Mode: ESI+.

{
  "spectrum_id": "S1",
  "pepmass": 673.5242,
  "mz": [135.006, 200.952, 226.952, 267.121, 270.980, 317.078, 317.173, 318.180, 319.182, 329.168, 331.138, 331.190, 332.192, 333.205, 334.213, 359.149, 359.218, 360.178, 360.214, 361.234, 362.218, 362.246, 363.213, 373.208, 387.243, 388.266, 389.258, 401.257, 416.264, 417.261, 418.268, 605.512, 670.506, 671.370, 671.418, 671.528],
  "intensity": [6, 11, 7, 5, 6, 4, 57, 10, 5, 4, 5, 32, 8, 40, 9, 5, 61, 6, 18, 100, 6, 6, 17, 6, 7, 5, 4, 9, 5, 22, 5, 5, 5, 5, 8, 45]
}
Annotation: Tentative formulas, best first: C37H74N2O6P+ (79% of fragment height). Eluted at 10.0 min.

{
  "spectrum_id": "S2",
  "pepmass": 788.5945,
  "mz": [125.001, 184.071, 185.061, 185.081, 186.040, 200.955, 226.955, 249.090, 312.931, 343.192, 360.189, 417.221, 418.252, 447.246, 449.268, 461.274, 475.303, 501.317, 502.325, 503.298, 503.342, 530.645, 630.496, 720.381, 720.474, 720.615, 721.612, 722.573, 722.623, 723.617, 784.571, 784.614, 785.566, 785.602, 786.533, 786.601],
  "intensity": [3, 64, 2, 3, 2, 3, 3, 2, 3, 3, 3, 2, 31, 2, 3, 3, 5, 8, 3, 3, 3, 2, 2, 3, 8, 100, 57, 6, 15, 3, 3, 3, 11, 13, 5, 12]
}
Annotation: Best ion formula, uncertain: C44H85NO8P+. What was isolated is the M+2 isotope of that ion. Eluted at 10.2 min.

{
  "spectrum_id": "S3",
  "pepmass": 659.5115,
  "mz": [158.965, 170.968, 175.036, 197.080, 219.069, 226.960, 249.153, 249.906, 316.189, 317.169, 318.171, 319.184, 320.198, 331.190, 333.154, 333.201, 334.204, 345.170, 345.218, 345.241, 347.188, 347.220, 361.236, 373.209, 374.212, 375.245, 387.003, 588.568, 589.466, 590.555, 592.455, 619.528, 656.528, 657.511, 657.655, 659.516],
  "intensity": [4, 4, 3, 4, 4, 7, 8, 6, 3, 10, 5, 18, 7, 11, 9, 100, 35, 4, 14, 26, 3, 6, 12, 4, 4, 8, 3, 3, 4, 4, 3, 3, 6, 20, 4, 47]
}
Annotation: Tentative formulas, best first: C36H72N2O6P+ (87% of fragment height). Eluted at 10.3 min.

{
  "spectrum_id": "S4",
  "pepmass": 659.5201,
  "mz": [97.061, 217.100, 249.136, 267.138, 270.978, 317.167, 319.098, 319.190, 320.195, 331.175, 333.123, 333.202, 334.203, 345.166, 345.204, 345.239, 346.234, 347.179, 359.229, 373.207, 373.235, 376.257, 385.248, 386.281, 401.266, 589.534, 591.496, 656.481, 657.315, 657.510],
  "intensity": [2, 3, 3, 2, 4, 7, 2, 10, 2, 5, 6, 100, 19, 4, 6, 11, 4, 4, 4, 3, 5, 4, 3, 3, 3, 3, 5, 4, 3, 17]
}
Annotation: Tentative formulas, best first: C36H71N2O8+ (90% of fragment height). Eluted at 10.3 min.

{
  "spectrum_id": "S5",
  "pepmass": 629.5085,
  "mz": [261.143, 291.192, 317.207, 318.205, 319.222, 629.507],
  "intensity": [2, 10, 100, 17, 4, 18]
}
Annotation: Best ion formula, uncertain: C38H70NaO5+. This scan alone may not settle the call. Eluted at 10.4 min.

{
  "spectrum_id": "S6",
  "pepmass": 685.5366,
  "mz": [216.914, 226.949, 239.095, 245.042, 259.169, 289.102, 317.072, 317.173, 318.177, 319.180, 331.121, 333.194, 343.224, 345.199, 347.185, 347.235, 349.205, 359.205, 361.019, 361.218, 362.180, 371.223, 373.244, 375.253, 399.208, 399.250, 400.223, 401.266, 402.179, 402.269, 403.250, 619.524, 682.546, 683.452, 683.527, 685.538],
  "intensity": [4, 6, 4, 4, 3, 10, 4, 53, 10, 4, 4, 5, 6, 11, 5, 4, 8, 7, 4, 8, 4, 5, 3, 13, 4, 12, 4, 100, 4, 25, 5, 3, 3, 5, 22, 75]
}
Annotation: Best ion formula, uncertain: C43H73O6+. Eluted at 10.4 min.

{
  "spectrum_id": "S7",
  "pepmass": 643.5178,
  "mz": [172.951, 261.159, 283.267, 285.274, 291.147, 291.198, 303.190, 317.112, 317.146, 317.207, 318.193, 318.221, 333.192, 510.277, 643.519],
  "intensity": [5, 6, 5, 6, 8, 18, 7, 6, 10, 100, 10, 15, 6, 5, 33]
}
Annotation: Tentative formulas, best first: C36H72N2O5P+ (85% of fragment height). Eluted at 10.7 min.

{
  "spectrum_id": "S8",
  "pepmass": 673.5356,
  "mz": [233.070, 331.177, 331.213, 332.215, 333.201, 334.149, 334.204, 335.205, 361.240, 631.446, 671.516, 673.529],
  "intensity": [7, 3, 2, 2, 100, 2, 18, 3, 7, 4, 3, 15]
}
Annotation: Tentative formulas, best first: C37H73N2O8+ (85% of fragment height). Eluted at 11.0 min.

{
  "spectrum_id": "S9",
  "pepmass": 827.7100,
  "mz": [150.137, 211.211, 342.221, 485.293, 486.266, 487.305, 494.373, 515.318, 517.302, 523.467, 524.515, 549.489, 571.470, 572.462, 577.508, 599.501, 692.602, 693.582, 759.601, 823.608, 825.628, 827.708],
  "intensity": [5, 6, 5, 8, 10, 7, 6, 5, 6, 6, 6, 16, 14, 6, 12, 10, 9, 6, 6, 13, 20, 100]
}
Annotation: Best ion formula, uncertain: C53H95O6+. Eluted at 11.1 min.

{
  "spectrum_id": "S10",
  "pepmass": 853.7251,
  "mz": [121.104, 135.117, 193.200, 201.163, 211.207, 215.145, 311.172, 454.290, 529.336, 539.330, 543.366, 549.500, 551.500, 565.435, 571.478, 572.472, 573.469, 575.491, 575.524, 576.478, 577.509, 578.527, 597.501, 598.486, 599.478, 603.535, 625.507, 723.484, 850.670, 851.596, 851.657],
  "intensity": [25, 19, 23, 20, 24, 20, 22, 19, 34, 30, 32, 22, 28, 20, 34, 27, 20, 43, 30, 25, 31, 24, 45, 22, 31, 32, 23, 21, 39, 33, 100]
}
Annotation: Best ion formula, uncertain: C55H97O6+. Eluted at 11.2 min.

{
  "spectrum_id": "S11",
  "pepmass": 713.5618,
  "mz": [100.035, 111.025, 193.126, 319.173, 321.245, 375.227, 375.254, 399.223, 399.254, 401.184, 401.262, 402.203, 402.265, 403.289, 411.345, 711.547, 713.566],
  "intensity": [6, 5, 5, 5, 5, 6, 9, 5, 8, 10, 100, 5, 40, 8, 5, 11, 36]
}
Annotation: Best ion formula, uncertain: C45H77O6+. This scan alone may not settle the call. Some main peaks are unassigned, so the spectrum may be mixed. Eluted at 11.2 min.

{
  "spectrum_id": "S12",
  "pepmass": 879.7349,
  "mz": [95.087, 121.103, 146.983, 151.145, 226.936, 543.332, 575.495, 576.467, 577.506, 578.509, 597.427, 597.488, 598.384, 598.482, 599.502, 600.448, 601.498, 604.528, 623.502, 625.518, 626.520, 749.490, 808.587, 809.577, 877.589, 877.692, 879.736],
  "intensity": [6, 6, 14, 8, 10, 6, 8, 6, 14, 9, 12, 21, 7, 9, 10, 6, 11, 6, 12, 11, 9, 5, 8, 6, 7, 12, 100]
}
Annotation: Best ion formula, uncertain: C55H100NaO6+. This spectrum alone may not be enough to confirm it. Eluted at 11.3 min.

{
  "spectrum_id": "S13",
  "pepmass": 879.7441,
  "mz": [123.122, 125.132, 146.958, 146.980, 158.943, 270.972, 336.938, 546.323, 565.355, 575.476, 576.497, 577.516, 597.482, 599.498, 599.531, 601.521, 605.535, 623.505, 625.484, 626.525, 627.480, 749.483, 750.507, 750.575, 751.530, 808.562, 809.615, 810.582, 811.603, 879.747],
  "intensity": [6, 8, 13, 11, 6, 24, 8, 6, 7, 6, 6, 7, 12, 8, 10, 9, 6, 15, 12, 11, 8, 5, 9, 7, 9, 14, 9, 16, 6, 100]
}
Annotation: Peaks explained: 625.484 C40H65O5+, 623.505 C41H67O4+, 597.482 C39H65O4+. Best ion formula, uncertain: C57H99O6+. Eluted at 12.1 min.

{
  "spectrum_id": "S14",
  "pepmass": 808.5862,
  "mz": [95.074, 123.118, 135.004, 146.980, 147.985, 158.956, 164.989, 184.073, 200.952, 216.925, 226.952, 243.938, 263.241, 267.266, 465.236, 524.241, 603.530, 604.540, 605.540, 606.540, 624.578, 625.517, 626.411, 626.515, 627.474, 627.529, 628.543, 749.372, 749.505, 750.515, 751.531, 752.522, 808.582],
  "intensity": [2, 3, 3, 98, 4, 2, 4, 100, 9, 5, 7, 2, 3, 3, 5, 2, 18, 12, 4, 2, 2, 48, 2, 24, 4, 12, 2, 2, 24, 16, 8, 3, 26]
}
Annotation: Best ion formula, uncertain: C44H84NNaO8P+. Likely class: Glycerophospholipids. This scan alone may not settle the call. Eluted at 12.2 min.

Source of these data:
Source given for the study: animalia
MS platform: maXis
Preparation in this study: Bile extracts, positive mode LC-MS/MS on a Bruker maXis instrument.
Method: positive mode LC-MS/MS, maXis
Material: bile
Project: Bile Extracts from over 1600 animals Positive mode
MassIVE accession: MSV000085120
